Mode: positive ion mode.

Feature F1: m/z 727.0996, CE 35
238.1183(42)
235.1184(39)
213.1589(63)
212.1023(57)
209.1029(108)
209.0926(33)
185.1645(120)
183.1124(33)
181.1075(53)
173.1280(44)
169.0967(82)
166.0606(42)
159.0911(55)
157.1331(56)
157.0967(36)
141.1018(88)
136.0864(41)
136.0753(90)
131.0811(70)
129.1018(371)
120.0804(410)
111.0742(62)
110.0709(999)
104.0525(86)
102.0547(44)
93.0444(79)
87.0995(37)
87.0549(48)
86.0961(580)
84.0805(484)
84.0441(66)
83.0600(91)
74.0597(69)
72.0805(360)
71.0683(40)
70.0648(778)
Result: By mass alone: 169.0967 C8H13N2O2+, 159.0911 C10H11N2+, 157.1331 C8H17N2O+, 141.1018 C7H13N2O+, 136.0753 C8H10NO+, 131.0811 C5H11N2O2+, 129.1018 C6H13N2O+, 120.0804 C8H10N+, 110.0709 C5H8N3+, 93.0444 C5H5N2+, 86.0961 C5H12N+, 84.0805 C5H10N+, 84.0441 C4H6NO+, 83.0600 C4H7N2+, 74.0597 C3H8NO+, 72.0805 C4H10N+, 70.0648 C4H8N+. Often a marker: 120.0804 (phenylalanine immonium), 110.0709 (histidine immonium), 86.0961 (leucine or isoleucine immonium); isomers are possible. tR 7.4 min.

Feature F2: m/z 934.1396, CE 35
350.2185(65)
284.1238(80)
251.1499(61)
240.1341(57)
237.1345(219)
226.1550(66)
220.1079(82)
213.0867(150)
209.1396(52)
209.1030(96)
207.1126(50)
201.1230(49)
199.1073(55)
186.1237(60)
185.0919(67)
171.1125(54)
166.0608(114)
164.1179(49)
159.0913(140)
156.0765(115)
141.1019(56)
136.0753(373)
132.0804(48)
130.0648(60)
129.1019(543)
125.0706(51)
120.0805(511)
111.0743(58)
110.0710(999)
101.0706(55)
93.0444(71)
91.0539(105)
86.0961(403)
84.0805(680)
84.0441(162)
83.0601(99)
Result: By mass alone: 171.1125 C8H15N2O2+, 159.0913 C10H11N2+, 156.0765 C6H10N3O2+, 141.1019 C7H13N2O+, 136.0753 C8H10NO+, 130.0648 C9H8N+, 129.1019 C6H13N2O+, 125.0706 C6H9N2O+, 120.0805 C8H10N+, 110.0710 C5H8N3+, 101.0706 C4H9N2O+, 93.0444 C5H5N2+, 91.0539 C7H7+, 86.0961 C5H12N+, 84.0805 C5H10N+, 84.0441 C4H6NO+, 83.0601 C4H7N2+. Often a marker: 136.0753 (tyrosine immonium), 120.0805 (phenylalanine immonium), 110.0710 (histidine immonium); isomers are possible. The spectrum may be mixed. tR 7.4 min.

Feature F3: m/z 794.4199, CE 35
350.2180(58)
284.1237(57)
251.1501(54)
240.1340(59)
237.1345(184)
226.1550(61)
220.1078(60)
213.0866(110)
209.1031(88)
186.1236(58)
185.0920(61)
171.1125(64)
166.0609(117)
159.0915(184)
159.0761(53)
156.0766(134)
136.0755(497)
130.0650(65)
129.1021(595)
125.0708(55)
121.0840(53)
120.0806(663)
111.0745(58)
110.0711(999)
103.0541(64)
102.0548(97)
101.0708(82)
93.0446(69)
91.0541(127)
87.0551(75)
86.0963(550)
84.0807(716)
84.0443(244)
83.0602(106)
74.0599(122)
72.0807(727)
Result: By mass alone: 171.1125 C8H15N2O2+, 159.0915 C10H11N2+, 159.0761 C6H11N2O3+, 156.0766 C6H10N3O2+, 136.0755 C8H10NO+, 130.0650 C9H8N+, 129.1021 C6H13N2O+, 125.0708 C6H9N2O+, 120.0806 C8H10N+, 110.0711 C5H8N3+, 103.0541 C8H7+, 102.0548 C4H8NO2+, 101.0708 C4H9N2O+, 93.0446 C5H5N2+, 91.0541 C7H7+, 87.0551 C3H7N2O+, 86.0963 C5H12N+, 84.0807 C5H10N+, 84.0443 C4H6NO+, 83.0602 C4H7N2+, 74.0599 C3H8NO+, 72.0807 C4H10N+. Often a marker: 159.0915 (tryptophan immonium), 136.0755 (tyrosine immonium), 120.0806 (phenylalanine immonium); isomers are possible. The spectrum may be mixed. tR 7.4 min.

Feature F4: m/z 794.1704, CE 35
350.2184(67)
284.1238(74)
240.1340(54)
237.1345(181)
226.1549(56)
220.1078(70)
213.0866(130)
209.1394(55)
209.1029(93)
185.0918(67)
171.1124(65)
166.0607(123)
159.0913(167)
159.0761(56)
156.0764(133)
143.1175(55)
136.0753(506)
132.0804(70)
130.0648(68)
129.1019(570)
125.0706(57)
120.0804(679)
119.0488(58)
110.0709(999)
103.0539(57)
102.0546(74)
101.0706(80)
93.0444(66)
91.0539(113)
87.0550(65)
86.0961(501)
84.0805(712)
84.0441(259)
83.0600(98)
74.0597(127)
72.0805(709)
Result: By mass alone: 171.1124 C8H15N2O2+, 159.0913 C10H11N2+, 159.0761 C6H11N2O3+, 156.0764 C6H10N3O2+, 143.1175 C7H15N2O+, 136.0753 C8H10NO+, 132.0804 C9H10N+, 130.0648 C9H8N+, 129.1019 C6H13N2O+, 125.0706 C6H9N2O+, 120.0804 C8H10N+, 110.0709 C5H8N3+, 103.0539 C8H7+, 102.0546 C4H8NO2+, 101.0706 C4H9N2O+, 93.0444 C5H5N2+, 91.0539 C7H7+, 87.0550 C3H7N2O+, 86.0961 C5H12N+, 84.0805 C5H10N+, 84.0441 C4H6NO+, 83.0600 C4H7N2+, 74.0597 C3H8NO+, 72.0805 C4H10N+. Often a marker: 159.0913 (tryptophan immonium), 136.0753 (tyrosine immonium), 120.0804 (phenylalanine immonium); isomers are possible. The spectrum may be mixed. tR 7.5 min.

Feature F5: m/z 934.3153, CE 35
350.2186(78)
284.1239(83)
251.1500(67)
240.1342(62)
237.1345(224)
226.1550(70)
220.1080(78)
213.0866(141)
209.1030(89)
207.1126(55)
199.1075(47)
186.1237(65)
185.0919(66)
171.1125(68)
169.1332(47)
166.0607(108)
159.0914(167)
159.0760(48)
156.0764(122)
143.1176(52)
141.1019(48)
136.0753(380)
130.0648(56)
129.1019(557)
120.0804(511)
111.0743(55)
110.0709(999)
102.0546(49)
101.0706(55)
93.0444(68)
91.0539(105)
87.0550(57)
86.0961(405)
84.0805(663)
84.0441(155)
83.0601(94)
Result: By mass alone: 171.1125 C8H15N2O2+, 159.0914 C10H11N2+, 156.0764 C6H10N3O2+, 143.1176 C7H15N2O+, 136.0753 C8H10NO+, 130.0648 C9H8N+, 129.1019 C6H13N2O+, 120.0804 C8H10N+, 110.0709 C5H8N3+, 101.0706 C4H9N2O+, 93.0444 C5H5N2+, 91.0539 C7H7+, 87.0550 C3H7N2O+, 86.0961 C5H12N+, 84.0805 C5H10N+, 84.0441 C4H6NO+, 83.0601 C4H7N2+. Often a marker: 159.0914 (tryptophan immonium), 136.0753 (tyrosine immonium), 120.0804 (phenylalanine immonium); isomers are possible. The spectrum may be mixed. tR 7.5 min.

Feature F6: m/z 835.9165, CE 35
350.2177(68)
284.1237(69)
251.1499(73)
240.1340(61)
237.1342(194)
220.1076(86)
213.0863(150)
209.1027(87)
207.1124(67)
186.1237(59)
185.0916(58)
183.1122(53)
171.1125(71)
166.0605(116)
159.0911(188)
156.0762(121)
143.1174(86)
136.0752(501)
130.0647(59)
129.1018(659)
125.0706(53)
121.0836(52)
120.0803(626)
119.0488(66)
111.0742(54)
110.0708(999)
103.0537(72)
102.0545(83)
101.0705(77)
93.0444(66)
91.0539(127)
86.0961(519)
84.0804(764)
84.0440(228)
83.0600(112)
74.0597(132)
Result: By mass alone: 171.1125 C8H15N2O2+, 159.0911 C10H11N2+, 156.0762 C6H10N3O2+, 143.1174 C7H15N2O+, 136.0752 C8H10NO+, 130.0647 C9H8N+, 129.1018 C6H13N2O+, 125.0706 C6H9N2O+, 120.0803 C8H10N+, 110.0708 C5H8N3+, 103.0537 C8H7+, 102.0545 C4H8NO2+, 101.0705 C4H9N2O+, 93.0444 C5H5N2+, 91.0539 C7H7+, 86.0961 C5H12N+, 84.0804 C5H10N+, 84.0440 C4H6NO+, 83.0600 C4H7N2+, 74.0597 C3H8NO+. Often a marker: 159.0911 (tryptophan immonium), 136.0752 (tyrosine immonium), 120.0803 (phenylalanine immonium); isomers are possible. The spectrum may be mixed. tR 7.5 min.

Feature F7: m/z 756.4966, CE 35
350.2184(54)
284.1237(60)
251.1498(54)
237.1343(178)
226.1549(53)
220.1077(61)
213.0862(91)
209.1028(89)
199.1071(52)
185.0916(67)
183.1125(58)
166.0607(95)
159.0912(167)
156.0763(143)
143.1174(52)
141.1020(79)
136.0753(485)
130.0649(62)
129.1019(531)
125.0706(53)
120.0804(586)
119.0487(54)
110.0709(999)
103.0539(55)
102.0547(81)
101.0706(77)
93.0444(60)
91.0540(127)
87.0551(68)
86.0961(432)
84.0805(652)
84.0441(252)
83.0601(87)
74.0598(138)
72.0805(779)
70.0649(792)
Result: By mass alone: 159.0912 C10H11N2+, 156.0763 C6H10N3O2+, 143.1174 C7H15N2O+, 141.1020 C7H13N2O+, 136.0753 C8H10NO+, 130.0649 C9H8N+, 129.1019 C6H13N2O+, 125.0706 C6H9N2O+, 120.0804 C8H10N+, 110.0709 C5H8N3+, 103.0539 C8H7+, 102.0547 C4H8NO2+, 101.0706 C4H9N2O+, 93.0444 C5H5N2+, 91.0540 C7H7+, 87.0551 C3H7N2O+, 86.0961 C5H12N+, 84.0805 C5H10N+, 84.0441 C4H6NO+, 83.0601 C4H7N2+, 74.0598 C3H8NO+, 72.0805 C4H10N+, 70.0649 C4H8N+. Often a marker: 159.0912 (tryptophan immonium), 136.0753 (tyrosine immonium), 120.0804 (phenylalanine immonium); isomers are possible. The spectrum may be mixed. tR 7.5 min.

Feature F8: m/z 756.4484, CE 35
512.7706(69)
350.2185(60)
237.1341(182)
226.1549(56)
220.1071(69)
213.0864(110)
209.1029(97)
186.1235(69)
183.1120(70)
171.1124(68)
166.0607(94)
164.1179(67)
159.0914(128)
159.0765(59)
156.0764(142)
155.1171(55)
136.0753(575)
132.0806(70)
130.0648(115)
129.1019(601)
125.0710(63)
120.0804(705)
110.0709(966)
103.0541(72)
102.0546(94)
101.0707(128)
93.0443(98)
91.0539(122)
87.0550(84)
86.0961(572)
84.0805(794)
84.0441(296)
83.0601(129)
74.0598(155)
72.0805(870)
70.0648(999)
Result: By mass alone: 171.1124 C8H15N2O2+, 164.1179 C9H14N3+, 159.0914 C10H11N2+, 156.0764 C6H10N3O2+, 155.1171 C8H15N2O+, 136.0753 C8H10NO+, 132.0806 C9H10N+, 130.0648 C9H8N+, 129.1019 C6H13N2O+, 125.0710 C6H9N2O+, 120.0804 C8H10N+, 110.0709 C5H8N3+, 103.0541 C8H7+, 102.0546 C4H8NO2+, 101.0707 C4H9N2O+, 93.0443 C5H5N2+, 91.0539 C7H7+, 87.0550 C3H7N2O+, 86.0961 C5H12N+, 84.0805 C5H10N+, 84.0441 C4H6NO+, 83.0601 C4H7N2+, 74.0598 C3H8NO+, 72.0805 C4H10N+, 70.0648 C4H8N+. Often a marker: 136.0753 (tyrosine immonium), 120.0804 (phenylalanine immonium), 110.0709 (histidine immonium); isomers are possible. The spectrum may be mixed. tR 7.5 min.

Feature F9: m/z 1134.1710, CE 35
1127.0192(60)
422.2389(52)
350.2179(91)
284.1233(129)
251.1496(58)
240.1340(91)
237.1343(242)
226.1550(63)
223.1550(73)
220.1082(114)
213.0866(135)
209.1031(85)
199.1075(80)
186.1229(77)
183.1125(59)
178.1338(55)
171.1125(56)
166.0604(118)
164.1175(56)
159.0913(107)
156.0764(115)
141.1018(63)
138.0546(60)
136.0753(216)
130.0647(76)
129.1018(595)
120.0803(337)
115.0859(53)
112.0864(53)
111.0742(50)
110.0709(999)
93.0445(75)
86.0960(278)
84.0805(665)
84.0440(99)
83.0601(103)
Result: By mass alone: 171.1125 C8H15N2O2+, 164.1175 C9H14N3+, 159.0913 C10H11N2+, 156.0764 C6H10N3O2+, 141.1018 C7H13N2O+, 138.0546 C7H8NO2+, 136.0753 C8H10NO+, 130.0647 C9H8N+, 129.1018 C6H13N2O+, 120.0803 C8H10N+, 115.0859 C5H11N2O+, 112.0864 C5H10N3+, 110.0709 C5H8N3+, 93.0445 C5H5N2+, 86.0960 C5H12N+, 84.0805 C5H10N+, 84.0440 C4H6NO+, 83.0601 C4H7N2+. Often a marker: 136.0753 (tyrosine immonium), 120.0803 (phenylalanine immonium), 110.0709 (histidine immonium); isomers are possible. The spectrum may be mixed. tR 7.5 min.

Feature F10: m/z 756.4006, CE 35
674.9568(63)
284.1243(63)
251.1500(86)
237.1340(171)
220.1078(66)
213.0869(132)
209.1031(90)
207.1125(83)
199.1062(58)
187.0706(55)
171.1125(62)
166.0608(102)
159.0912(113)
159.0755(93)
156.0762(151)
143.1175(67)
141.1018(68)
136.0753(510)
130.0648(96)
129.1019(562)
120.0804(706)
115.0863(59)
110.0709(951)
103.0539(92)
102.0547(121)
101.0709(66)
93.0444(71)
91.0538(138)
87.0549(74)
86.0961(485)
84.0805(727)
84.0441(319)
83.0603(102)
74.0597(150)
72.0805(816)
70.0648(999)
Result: Best ion formula, uncertain: C34H62NO17+. This spectrum alone may not be enough to confirm it. The spectrum may be mixed. tR 7.5 min.
Peak formulas, by exact mass: 91.0538 C7H7+; 103.0539 C8H7+

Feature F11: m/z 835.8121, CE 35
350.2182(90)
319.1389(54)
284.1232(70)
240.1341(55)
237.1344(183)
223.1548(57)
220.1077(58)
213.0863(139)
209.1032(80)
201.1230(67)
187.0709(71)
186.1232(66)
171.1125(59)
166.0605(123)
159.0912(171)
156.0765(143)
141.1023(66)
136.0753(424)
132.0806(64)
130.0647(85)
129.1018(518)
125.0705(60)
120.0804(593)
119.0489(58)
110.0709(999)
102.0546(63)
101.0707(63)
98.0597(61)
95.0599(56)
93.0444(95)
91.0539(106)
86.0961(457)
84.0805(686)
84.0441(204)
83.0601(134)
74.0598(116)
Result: By mass alone: 171.1125 C8H15N2O2+, 159.0912 C10H11N2+, 156.0765 C6H10N3O2+, 136.0753 C8H10NO+, 132.0806 C9H10N+, 130.0647 C9H8N+, 129.1018 C6H13N2O+, 125.0705 C6H9N2O+, 120.0804 C8H10N+, 110.0709 C5H8N3+, 102.0546 C4H8NO2+, 101.0707 C4H9N2O+, 98.0597 C5H8NO+, 95.0599 C5H7N2+, 93.0444 C5H5N2+, 91.0539 C7H7+, 86.0961 C5H12N+, 84.0805 C5H10N+, 84.0441 C4H6NO+, 83.0601 C4H7N2+, 74.0598 C3H8NO+. Often a marker: 159.0912 (tryptophan immonium), 136.0753 (tyrosine immonium), 120.0804 (phenylalanine immonium); isomers are possible. tR 7.5 min.

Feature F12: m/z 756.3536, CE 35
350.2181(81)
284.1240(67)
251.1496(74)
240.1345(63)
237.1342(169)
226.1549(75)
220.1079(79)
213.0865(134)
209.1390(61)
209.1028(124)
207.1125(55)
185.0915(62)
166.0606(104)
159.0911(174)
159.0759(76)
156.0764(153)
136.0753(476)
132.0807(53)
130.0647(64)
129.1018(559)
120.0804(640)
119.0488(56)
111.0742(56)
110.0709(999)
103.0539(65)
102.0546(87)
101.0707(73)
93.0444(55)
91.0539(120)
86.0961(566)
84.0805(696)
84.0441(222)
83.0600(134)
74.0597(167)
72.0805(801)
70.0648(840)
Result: By mass alone: 159.0911 C10H11N2+, 159.0759 C6H11N2O3+, 156.0764 C6H10N3O2+, 136.0753 C8H10NO+, 132.0807 C9H10N+, 130.0647 C9H8N+, 129.1018 C6H13N2O+, 120.0804 C8H10N+, 110.0709 C5H8N3+, 103.0539 C8H7+, 102.0546 C4H8NO2+, 101.0707 C4H9N2O+, 93.0444 C5H5N2+, 91.0539 C7H7+, 86.0961 C5H12N+, 84.0805 C5H10N+, 84.0441 C4H6NO+, 83.0600 C4H7N2+, 74.0597 C3H8NO+, 72.0805 C4H10N+, 70.0648 C4H8N+. Often a marker: 159.0911 (tryptophan immonium), 136.0753 (tyrosine immonium), 120.0804 (phenylalanine immonium); isomers are possible. The spectrum may be mixed. tR 7.5 min.

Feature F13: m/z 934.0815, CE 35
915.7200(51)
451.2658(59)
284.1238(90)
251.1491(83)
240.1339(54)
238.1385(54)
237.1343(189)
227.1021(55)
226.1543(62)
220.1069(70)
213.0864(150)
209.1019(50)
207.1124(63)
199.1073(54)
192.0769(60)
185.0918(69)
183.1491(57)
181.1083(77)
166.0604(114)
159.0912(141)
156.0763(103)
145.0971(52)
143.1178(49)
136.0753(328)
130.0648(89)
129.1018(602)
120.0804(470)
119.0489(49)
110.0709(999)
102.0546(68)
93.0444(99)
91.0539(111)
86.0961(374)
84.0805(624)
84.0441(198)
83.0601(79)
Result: By mass alone: 159.0912 C10H11N2+, 156.0763 C6H10N3O2+, 145.0971 C6H13N2O2+, 136.0753 C8H10NO+, 130.0648 C9H8N+, 129.1018 C6H13N2O+, 120.0804 C8H10N+, 110.0709 C5H8N3+, 102.0546 C4H8NO2+, 93.0444 C5H5N2+, 91.0539 C7H7+, 86.0961 C5H12N+, 84.0805 C5H10N+, 84.0441 C4H6NO+, 83.0601 C4H7N2+. Often a marker: 136.0753 (tyrosine immonium), 120.0804 (phenylalanine immonium), 110.0709 (histidine immonium); isomers are possible. The spectrum may be mixed. tR 7.5 min.

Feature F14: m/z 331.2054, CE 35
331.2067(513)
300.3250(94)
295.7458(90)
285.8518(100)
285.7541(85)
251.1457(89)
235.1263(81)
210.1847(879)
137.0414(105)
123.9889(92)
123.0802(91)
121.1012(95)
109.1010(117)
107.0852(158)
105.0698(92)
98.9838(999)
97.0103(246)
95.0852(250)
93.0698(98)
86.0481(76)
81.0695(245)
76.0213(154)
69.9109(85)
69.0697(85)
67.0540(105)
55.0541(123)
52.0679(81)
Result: By mass alone: 123.0802 C8H11O+, 121.1012 C9H13+, 109.1010 C8H13+, 107.0852 C8H11+, 105.0698 C8H9+, 95.0852 C7H11+, 93.0698 C7H9+, 81.0695 C6H9+, 69.0697 C5H9+, 67.0540 C5H7+, 55.0541 C4H7+. tR 7.6 min.

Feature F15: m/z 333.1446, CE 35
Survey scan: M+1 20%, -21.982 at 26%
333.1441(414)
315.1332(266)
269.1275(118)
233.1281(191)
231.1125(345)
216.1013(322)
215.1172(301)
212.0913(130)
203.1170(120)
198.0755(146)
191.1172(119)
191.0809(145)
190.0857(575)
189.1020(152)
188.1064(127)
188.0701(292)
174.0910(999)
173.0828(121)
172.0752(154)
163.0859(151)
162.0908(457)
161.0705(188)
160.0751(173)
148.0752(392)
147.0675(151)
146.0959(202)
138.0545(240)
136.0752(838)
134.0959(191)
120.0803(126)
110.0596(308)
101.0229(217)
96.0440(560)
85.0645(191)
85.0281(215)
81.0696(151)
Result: Ion C17H21N2O5+, likely [M+H]+ of C17H20N2O5; structure open. A better scan would help confirm this. tR 7.6 min.
Peak formulas, by exact mass: 81.0696 C6H9+; 85.0281 C4H5O2+; 85.0645 C5H9O+; 96.0440 C5H6NO+; 101.0229 C4H5O3+; 110.0596 C6H8NO+; 120.0803 C8H10N+; 134.0959 C9H12N+; 136.0752 C8H10NO+; 138.0545 C7H8NO2+; 146.0959 C10H12N+; 147.0675 C9H9NO+•; 148.0752 C9H10NO+; 160.0751 C10H10NO+; 161.0705 C9H9N2O+; 162.0908 C10H12NO+; 163.0859 C9H11N2O+; 172.0752 C11H10NO+; 173.0828 C11H11NO+•; 174.0910 C11H12NO+; 188.0701 C11H10NO2+; 188.1064 C12H14NO+; 189.1020 C11H13N2O+; 190.0857 C11H12NO2+; 191.0809 C10H11N2O2+; 191.1172 C11H15N2O+; 198.0755 C9H12NO4+; 203.1170 C12H15N2O+; 212.0913 C10H14NO4+; 215.1172 C13H15N2O+; 216.1013 C13H14NO2+; 231.1125 C13H15N2O2+; 233.1281 C13H17N2O2+; 269.1275 C16H17N2O2+ loss of CH2O2 + H2O; 315.1332 C17H19N2O4+ loss of H2O; 333.1441 precursor

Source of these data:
Organism: Homo sapiens
Acquired on: Thermo Orbitrap Fusion Lumos Tribrid
This injection: material: bone marrow serum; time: day 28 after CAR T infusion; method: reversed-phase positive; clinical group: leukemia, long-term responder to CD19 CAR T therapy; treatment: CD19 CAR T cell therapy; sample source: Bone marrow serum
Data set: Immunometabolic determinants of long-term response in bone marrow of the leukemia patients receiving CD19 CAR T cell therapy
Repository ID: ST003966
